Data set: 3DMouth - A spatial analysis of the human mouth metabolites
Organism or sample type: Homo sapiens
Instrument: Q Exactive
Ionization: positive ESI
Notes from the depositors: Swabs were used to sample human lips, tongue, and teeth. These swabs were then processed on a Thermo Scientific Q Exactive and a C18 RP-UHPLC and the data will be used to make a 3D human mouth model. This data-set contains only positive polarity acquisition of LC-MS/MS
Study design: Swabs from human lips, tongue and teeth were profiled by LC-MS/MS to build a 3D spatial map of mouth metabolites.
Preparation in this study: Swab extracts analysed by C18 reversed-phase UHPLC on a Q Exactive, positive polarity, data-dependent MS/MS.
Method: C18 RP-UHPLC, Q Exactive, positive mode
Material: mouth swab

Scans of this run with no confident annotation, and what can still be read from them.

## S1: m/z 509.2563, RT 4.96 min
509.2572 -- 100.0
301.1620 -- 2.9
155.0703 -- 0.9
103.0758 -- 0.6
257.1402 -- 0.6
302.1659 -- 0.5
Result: Ranked ion formulas (unconfirmed): C30H37O7+, score 0.18.

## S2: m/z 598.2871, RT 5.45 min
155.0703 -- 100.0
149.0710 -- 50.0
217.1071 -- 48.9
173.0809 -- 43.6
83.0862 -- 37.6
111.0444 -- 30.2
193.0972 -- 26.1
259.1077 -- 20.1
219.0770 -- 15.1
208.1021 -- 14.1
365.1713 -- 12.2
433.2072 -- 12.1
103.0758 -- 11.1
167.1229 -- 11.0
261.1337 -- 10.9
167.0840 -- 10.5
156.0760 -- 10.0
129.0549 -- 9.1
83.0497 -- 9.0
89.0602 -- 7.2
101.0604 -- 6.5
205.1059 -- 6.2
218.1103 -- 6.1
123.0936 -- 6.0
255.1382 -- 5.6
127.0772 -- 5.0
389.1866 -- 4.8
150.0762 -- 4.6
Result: Fragments with one fitting formula: 123.0936 C7H11N2+, 89.0602 C4H9O2+, 83.0862 C6H11+.

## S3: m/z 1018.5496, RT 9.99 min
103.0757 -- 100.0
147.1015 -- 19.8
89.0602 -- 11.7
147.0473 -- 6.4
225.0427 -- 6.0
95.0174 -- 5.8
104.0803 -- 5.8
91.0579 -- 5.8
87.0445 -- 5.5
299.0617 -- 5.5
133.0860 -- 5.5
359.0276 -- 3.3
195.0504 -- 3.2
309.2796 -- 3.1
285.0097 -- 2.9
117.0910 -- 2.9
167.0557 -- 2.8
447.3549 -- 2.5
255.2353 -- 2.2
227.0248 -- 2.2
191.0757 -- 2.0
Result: Fragments with one fitting formula: 89.0602 C4H9O2+, 87.0445 C4H7O2+.
